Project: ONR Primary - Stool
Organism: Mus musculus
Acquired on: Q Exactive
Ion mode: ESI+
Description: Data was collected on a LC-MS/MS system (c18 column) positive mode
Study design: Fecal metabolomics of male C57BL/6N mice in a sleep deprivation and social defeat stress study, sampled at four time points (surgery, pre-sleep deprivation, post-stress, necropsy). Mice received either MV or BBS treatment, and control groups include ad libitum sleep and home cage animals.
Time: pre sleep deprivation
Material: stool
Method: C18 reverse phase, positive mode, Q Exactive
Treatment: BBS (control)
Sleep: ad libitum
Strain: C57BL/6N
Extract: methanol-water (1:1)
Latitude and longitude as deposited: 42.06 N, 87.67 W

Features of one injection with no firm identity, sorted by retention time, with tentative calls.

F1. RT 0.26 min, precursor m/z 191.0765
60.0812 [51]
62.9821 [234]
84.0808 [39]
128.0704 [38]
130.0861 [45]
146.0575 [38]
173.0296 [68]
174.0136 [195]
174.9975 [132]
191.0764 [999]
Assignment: No annotation.

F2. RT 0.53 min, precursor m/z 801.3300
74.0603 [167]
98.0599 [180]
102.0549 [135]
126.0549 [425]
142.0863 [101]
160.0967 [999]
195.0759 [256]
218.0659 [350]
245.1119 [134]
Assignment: Low-mass fragments fit 160.0967 C7H14NO3+, 142.0863 C7H12NO2+, 126.0549 C6H8NO2+, 102.0549 C4H8NO2+, 98.0599 C5H8NO+, 74.0603 C3H8NO+.

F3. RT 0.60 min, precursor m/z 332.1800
70.0654 [175] C4H8N+
72.0811 [101] C4H10N+
84.0445 [199] C4H6NO+
84.0807 [384] C5H10N+
86.0964 [999] C5H12N+
90.0548 [165] C3H8NO2+
129.1023 [222] C6H13N2O+
201.0868 [186] C8H13N2O4+
215.1384 [339] C10H19N2O3+
287.1131 [194]
Assignment: Likely formula C14H25N3O6 ([M+H]+, ion C14H26N3O6+).

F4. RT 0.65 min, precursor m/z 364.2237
70.0656 [71] C4H8N+
84.0812 [252] C5H10N+
86.0353 [218]
86.0967 [86] C5H12N+
110.0715 [107] C5H8N3+
121.1016 [107] C9H13+
167.1066 [622] C10H15O2+
278.1144 [225] C13H16N3O4+
318.2177 [108] C18H28N3O2+
364.2234 [999] C19H30N3O4+ (precursor)
Assignment: Tentative composition C19H30N3O4+. This scan alone may not settle the call.

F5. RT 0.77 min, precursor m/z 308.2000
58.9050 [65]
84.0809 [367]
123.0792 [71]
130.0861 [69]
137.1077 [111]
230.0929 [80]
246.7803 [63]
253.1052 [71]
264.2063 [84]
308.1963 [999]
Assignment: Low-mass fragments fit 130.0861 C6H12NO2+, 84.0809 C5H10N+.

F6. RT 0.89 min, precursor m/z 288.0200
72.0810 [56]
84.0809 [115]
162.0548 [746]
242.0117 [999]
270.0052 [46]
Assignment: Low-mass fragments fit 84.0809 C5H10N+, 72.0810 C4H10N+.

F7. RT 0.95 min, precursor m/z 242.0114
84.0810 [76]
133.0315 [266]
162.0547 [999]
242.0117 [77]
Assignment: Formula candidates: C9H8NO5S+ 0.64. Top candidate: [M+H]+ of C9H7NO5S. Mass differences fit SO3 to 162.0547.

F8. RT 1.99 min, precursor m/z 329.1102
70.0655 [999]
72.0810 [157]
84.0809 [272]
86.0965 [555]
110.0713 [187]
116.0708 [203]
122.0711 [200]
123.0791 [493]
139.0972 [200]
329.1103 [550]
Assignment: Low-mass fragments fit 139.0972 C6H11N4+, 122.0711 C6H8N3+, 116.0708 C5H10NO2+, 86.0965 C5H12N+, 84.0809 C5H10N+, 72.0810 C4H10N+, 70.0655 C4H8N+.

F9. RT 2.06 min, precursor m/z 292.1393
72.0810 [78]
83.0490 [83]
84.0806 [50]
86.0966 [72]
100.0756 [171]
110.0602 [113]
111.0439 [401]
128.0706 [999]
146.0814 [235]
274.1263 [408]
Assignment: Mass differences fit C6H10O4 to 146.0814. Low-mass fragments fit 146.0814 C6H12NO3+, 128.0706 C6H10NO2+, 111.0439 C6H7O2+, 110.0602 C6H8NO+, 100.0756 C5H10NO+, 86.0966 C5H12N+, 84.0806 C5H10N+, 83.0490 C5H7O+, 72.0810 C4H10N+.

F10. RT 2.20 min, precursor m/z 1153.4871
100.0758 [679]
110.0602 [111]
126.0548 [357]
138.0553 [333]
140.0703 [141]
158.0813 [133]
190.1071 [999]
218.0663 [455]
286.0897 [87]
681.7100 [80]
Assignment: Low-mass fragments fit 158.0813 C7H12NO3+, 138.0553 C7H8NO2+, 126.0548 C6H8NO2+, 110.0602 C6H8NO+, 100.0758 C5H10NO+.

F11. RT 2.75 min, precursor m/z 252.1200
81.0698 [406] C6H9+
93.0698 [308] C7H9+
95.0854 [352] C7H11+
105.0698 [247] C8H9+
107.0853 [344] C8H11+
109.0647 [426] C7H9O+
133.1009 [331] C10H13+
175.1118 [252]
233.1534 [251]
252.1203 [999] C11H19NNaO4+ (precursor)
Assignment: Likely formula C11H19NO4 ([M+Na]+, ion C11H19NNaO4+). Class: Carboxylic acids and derivatives. This ion alone may not settle the call.

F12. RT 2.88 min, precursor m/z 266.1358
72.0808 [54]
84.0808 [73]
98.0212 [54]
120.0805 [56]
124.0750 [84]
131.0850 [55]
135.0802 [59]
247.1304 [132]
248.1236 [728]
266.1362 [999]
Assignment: The ion is C12H21NNaO4+. This scan alone may not settle the call.

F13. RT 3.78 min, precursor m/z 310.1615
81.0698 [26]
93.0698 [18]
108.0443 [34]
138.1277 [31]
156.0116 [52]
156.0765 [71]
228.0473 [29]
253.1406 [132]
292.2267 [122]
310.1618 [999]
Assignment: Low-mass fragments fit 138.1277 C9H16N+, 108.0443 C6H6NO+, 93.0698 C7H9+, 81.0698 C6H9+.

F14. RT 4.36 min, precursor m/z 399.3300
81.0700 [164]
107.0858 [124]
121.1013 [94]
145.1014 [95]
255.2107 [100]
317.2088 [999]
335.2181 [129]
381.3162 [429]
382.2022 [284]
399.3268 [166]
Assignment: Low-mass fragments fit 145.1014 C11H13+, 121.1013 C9H13+, 107.0858 C8H11+, 81.0700 C6H9+.

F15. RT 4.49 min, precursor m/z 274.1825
69.0699 [628] C5H9+
81.0699 [895] C6H9+
95.0855 [877] C7H11+
105.0699 [765] C8H9+
119.0852 [991] C9H11+
131.0854 [754] C10H11+
133.1012 [999] C10H13+
159.1166 [693] C12H15+
169.1043 [698] C10H17S+
229.1251 [722] C12H21O2S+
Assignment: Tentative composition C14H28NO2S+. This scan alone may not settle the call.
